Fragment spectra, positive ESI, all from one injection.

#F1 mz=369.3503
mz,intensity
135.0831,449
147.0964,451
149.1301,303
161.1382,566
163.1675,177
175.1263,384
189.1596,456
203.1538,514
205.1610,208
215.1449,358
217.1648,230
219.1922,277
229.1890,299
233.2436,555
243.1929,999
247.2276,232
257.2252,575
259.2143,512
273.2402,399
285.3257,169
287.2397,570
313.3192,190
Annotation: The ion is C27H45+. This scan alone may not settle the call. Much of the strong signal is not assigned to this ion. Observed at 28.9 min.

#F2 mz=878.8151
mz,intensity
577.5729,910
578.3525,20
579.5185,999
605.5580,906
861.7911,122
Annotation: The ion is C55H108NO6+. This scan alone may not settle the call. Observed at 28.9 min.

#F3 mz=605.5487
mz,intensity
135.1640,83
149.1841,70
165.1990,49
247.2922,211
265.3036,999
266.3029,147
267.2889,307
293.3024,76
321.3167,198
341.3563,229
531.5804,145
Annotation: The ion is C39H73O4+. This scan alone may not settle the call. Observed at 28.8 min.

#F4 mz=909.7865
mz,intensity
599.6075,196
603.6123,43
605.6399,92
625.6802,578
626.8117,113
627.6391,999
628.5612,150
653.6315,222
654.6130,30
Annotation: Likely formula C57H106O6 ([M+Na]+, ion C57H106NaO6+). Class: Glycerolipids. This scan alone may not settle the call. (p = 0.92). Observed at 28.8 min.

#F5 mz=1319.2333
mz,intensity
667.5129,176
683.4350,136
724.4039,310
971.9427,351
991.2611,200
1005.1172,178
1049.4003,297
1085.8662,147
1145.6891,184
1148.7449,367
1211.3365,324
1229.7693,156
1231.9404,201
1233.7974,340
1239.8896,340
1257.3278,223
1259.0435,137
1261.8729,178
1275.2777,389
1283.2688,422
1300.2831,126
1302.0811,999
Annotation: Tentative composition C90H160NO4+. Another ion of the same compound would help confirm this. Much of the strong signal is not assigned to this ion. Observed at 29.3 min.

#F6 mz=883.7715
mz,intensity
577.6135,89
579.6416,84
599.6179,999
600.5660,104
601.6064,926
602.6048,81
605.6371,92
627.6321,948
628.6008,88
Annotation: The ion is C55H104NaO6+. This scan alone may not settle the call. Observed at 28.9 min.

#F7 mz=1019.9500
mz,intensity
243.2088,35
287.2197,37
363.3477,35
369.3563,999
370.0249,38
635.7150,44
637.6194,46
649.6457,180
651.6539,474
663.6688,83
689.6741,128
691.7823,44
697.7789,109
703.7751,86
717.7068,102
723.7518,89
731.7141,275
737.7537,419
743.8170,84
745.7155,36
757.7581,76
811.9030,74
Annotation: Tentative composition C72H123O2+. This scan alone may not settle the call. Much of the strong signal is not assigned to this ion. Observed at 29.3 min.

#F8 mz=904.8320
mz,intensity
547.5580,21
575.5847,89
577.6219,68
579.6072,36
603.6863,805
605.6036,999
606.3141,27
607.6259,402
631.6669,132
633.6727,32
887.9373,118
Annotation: The ion is C57H110NO6+. This scan alone may not settle the call. Observed at 29.0 min.

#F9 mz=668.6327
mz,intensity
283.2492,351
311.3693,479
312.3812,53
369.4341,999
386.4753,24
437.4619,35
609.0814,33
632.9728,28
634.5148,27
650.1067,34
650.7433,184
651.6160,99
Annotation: Tentative composition C45H82NO2+. This scan alone may not settle the call. Observed at 29.3 min.

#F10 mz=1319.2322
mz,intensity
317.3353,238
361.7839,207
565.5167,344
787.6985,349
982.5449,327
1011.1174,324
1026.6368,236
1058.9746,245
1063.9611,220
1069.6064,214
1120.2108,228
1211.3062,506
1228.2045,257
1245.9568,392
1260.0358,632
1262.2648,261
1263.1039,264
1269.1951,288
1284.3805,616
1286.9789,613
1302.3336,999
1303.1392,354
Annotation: Tentative composition C90H160NO4+. Another ion of the same compound would help confirm this. Much of the strong signal is not assigned to this ion. Observed at 29.3 min.

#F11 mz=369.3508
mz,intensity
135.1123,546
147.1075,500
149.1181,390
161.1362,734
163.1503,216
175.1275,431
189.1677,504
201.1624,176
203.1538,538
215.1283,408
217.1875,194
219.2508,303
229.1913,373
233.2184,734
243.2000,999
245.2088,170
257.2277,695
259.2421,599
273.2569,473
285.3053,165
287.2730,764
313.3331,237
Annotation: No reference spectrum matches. No confident formula. Small ions: 135.1123 C5H15N2O2+. Observed at 29.0 min.

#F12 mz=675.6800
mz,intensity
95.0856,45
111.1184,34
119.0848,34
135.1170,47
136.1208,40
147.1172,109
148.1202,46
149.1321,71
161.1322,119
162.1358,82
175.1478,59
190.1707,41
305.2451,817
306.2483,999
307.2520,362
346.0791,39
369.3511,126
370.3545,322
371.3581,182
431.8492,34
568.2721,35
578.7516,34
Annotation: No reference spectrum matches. No confident formula. Small ions: 161.1322 C12H17+, 149.1321 C11H17+, 147.1172 C11H15+. Observed at 29.3 min.

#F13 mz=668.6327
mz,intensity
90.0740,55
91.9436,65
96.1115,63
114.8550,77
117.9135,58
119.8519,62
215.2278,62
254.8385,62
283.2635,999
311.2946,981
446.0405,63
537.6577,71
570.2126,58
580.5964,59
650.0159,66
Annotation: A weak lead: CE 18:1, C45H78O2, [M+NH4]+. (p = 0.56). Observed at 29.3 min.

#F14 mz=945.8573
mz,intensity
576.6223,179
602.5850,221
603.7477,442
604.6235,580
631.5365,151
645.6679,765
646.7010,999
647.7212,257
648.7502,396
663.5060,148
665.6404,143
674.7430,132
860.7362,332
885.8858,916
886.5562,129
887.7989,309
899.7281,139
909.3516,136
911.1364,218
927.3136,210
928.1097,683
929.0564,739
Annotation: Tentative composition C59H113N2O6+. Another ion of the same compound would help confirm this. Observed at 29.0 min.

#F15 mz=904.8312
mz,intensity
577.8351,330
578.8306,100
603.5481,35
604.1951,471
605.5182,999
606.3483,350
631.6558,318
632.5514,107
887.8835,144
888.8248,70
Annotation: Tentative composition C57H110NO6+. Observed at 28.7 min.

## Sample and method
Source: Homo sapiens
Acquired on: LTQ Velos ETD
This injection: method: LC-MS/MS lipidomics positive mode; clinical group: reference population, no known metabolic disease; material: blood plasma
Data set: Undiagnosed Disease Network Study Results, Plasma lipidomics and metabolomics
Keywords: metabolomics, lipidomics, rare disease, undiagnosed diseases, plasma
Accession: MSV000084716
